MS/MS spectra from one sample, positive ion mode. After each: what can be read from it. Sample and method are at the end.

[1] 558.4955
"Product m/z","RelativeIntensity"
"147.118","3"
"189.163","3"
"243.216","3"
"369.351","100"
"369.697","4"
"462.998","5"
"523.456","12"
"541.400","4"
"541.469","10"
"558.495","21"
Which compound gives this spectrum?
Losses from the precursor: NH3 to 541.469, H2O + NH3 to 523.456. Formula candidates: C35H64N3O2+ 0.55. Under C35H64N3O2+: peaks explained: 541.469 C35H61N2O2+, 369.351 C27H45+. Eluted at 477 s.

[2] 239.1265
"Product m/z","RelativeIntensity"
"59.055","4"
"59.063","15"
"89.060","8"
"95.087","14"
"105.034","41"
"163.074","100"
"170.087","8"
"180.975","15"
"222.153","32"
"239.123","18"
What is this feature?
Losses from the precursor: C6H12O6 to 59.063. Low-mass fragments fit 89.060 C4H9O2+. Eluted at 389 s.

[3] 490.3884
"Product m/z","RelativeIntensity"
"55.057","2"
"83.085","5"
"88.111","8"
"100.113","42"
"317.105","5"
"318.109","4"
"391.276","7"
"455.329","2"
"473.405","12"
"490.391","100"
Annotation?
Tentative composition C30H52NO4+. This spectrum alone may not be enough to confirm it. Eluted at 449 s.
Annotated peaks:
83.085 = C6H11+
88.111 = C5H14N+
100.113 = C6H14N+
490.391 = C30H52NO4+ precursor

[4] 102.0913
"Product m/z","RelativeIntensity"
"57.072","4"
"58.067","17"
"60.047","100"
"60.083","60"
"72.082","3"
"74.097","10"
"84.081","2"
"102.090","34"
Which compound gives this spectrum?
Tentative composition C5H12NO+. Eluted at 670 s.

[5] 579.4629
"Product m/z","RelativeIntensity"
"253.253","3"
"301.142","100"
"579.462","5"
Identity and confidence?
Formula candidates: C35H63O6+ 0.58. If right, neutral C35H62O6, [M+H]+. Eluted at 421 s.

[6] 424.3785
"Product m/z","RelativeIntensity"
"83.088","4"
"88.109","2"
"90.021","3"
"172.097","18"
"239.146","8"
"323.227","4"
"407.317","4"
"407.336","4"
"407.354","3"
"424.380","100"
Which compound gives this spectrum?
Losses from the precursor: NH3 to 407.354. Eluted at 333 s.

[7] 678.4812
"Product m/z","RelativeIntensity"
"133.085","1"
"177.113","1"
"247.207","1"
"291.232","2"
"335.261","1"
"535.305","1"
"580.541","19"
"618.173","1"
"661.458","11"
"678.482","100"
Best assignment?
C35H68NO11+; most likely C35H64O11 as [M+NH4]+. No structure assigned. Eluted at 712 s.

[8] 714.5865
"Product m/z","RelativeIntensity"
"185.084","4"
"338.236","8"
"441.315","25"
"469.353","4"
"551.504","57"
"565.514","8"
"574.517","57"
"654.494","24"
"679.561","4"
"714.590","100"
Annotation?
C41H80NO8+; most likely C41H76O8 as [M+NH4]+. No structure assigned. A better scan would help confirm this. Eluted at 424 s.
Annotated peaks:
469.353 = C27H49O6+
551.504 = C35H67O4+ loss of C6H13NO4
565.514 = C36H69O4+ loss of C5H11NO4
714.590 = C41H80NO8+ precursor

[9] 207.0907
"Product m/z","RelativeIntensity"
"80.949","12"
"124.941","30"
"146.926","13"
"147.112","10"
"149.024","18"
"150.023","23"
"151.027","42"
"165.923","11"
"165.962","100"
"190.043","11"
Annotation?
Losses from the precursor: C4H8 to 151.027. Low-mass fragments fit 147.112 C6H15N2O2+. Eluted at 473 s.

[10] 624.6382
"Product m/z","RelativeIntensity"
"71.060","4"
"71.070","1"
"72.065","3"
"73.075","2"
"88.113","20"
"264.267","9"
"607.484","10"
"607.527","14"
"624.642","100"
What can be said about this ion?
Low-mass fragments fit 88.113 C5H14N+, 73.075 C3H9N2+, 71.060 C3H7N2+. Eluted at 425 s.

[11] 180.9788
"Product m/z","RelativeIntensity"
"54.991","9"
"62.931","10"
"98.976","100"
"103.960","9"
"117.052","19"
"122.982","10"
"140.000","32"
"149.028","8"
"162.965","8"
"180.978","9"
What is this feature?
Reads as inorganic or metal-containing ion. Eluted at 580 s.

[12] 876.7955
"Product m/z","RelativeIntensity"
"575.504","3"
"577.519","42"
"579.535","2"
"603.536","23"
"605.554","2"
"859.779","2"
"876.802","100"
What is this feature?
Tentative composition C55H106NO6+. A better scan would help confirm this. Eluted at 637 s.
Annotated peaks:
575.504 = C37H67O4+
577.519 = C37H69O4+
579.535 = C37H71O4+
603.536 = C39H71O4+
605.554 = C39H73O4+
876.802 = C55H106NO6+ precursor

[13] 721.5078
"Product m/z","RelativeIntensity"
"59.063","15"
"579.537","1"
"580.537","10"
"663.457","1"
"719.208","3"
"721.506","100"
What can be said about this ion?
Tentative composition C44H70N2O4P+. This ion alone may not settle the call. Eluted at 452 s.

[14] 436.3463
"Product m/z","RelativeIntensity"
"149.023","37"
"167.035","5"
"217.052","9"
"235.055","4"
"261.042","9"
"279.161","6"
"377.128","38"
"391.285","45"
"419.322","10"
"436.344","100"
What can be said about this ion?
C26H46NO4+; most likely C26H42O4 as [M+NH4]+. No structure assigned. Likely class: Benzene and substituted derivatives. Eluted at 677 s.
Annotated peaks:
149.023 = C8H5O3+
167.035 = C8H7O4+
279.161 = C16H23O4+ loss of C10H23N
391.285 = C24H39O4+ loss of C2H7N
436.344 = C26H46NO4+ precursor

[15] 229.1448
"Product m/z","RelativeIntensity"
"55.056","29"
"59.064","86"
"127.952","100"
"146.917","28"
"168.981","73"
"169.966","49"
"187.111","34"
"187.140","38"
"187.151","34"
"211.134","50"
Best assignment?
Losses from the precursor: H2O to 211.134. Eluted at 236 s.

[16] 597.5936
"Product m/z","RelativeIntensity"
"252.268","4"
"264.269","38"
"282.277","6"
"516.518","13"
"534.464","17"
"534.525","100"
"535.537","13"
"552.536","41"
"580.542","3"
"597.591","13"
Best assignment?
Probably Cer 37:1;O2, C37H73NO3, as [M+NH4]+. Eluted at 427 s.
Annotated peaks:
264.269 = C18H34N+
282.277 = C18H36NO+
534.525 = C35H68NO2+ loss of C2H9NO
552.536 = C35H70NO3+ loss of C2H7N
597.591 = C37H77N2O3+ precursor

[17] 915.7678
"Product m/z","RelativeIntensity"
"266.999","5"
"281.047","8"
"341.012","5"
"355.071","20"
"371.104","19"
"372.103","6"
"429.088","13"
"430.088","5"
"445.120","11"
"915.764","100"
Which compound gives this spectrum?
Reads as siloxane background ion. Eluted at 600 s.

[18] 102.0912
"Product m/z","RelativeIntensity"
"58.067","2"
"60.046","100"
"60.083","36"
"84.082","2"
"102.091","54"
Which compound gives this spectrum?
Tentative composition C5H12NO+. Eluted at 417 s.

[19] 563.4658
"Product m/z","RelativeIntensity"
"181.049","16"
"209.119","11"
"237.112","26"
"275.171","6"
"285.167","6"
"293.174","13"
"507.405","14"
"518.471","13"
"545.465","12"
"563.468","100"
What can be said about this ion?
Losses from the precursor: C4H8 to 507.405. Eluted at 425 s.

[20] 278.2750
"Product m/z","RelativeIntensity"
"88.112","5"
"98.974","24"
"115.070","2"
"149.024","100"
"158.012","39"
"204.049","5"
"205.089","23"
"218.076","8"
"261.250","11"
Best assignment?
Losses from the precursor: NH3 to 261.250. Eluted at 475 s.

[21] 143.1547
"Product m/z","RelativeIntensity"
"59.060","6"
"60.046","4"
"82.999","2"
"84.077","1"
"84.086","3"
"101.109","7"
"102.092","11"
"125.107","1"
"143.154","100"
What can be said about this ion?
Tentative composition C8H19N2+. This ion alone may not settle the call. Eluted at 404 s.

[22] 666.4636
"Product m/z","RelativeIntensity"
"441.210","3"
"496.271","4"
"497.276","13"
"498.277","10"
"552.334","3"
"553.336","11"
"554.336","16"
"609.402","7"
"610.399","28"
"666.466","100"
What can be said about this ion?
Losses from the precursor: C4H8 to 610.399. Formula candidates: C34H68NO9S+ 0.09. Eluted at 455 s.

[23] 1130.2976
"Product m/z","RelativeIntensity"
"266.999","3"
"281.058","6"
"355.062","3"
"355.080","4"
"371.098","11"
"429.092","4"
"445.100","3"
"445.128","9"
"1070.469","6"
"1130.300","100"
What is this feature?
Reads as siloxane background ion. A better scan would help confirm this. Eluted at 539 s.

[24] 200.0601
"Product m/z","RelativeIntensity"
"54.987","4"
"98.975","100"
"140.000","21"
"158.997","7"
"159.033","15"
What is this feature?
Likely calcium adduct ion: CaC7H14NO3+. Eluted at 414 s.

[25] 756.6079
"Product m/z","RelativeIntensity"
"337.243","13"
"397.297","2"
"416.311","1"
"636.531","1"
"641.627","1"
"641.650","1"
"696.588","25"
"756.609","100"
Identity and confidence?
Losses from the precursor: C2H4O2 to 696.588. Formula candidates: C47H82NO6+ 0.09. Eluted at 556 s.

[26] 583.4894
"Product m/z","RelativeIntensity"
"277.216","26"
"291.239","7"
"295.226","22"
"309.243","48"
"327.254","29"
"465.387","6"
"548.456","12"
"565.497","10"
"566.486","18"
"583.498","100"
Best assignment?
Tentative composition C35H67O6+. This ion alone may not settle the call. Eluted at 364 s.
Annotated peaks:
277.216 = C18H29O2+
295.226 = C18H31O3+
309.243 = C19H33O3+
327.254 = C19H35O4+
583.498 = C35H67O6+ precursor

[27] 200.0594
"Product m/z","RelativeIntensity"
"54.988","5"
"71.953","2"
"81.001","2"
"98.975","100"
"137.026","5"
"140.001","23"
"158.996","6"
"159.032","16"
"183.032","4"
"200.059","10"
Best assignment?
Likely calcium adduct ion: CaC7H14NO3+. Eluted at 586 s.

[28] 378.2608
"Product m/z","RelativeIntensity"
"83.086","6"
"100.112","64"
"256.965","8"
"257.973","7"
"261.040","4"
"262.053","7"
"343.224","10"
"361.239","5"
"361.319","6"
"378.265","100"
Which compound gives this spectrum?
Losses from the precursor: H2O + NH3 to 343.224. Low-mass fragments fit 100.112 C6H14N+, 83.086 C6H11+. Eluted at 486 s.

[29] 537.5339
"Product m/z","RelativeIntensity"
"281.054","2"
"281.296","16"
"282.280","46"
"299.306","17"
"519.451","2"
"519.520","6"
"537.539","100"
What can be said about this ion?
[M+H]+ of C34H68N2O2; probably N-[2-(hexadecanoylamino)ethyl]hexadecanamide, CCCCCCCCCCCCCCCC(=O)NCCNC(=O)CCCCCCCCCCCCCCC or a near isomer. Eluted at 420 s.
Ranked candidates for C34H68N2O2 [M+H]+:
N-[2-(hexadecanoylamino)ethyl]hexadecanamide, CCCCCCCCCCCCCCCC(=O)NCCNC(=O)CCCCCCCCCCCCCCC: 0.72
2-hexyl-N-[2-(2-hexyldecanoylamino)ethyl]decanamide, CCCCCCCCC(CCCCCC)C(=O)NCCNC(=O)C(CCCCCC)CCCCCCCC: 0.04
other: 0.24
Annotated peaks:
281.296 = C18H37N2+
282.280 = C18H36NO+
299.306 = C18H39N2O+
519.520 = C34H67N2O+ loss of H2O
537.539 = C34H69N2O2+ precursor

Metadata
Organism: Homo sapiens
Sample metadata: run type: standard; method: reversed-phase LC-MS positive mode QTOF; material: lipid standards
Title: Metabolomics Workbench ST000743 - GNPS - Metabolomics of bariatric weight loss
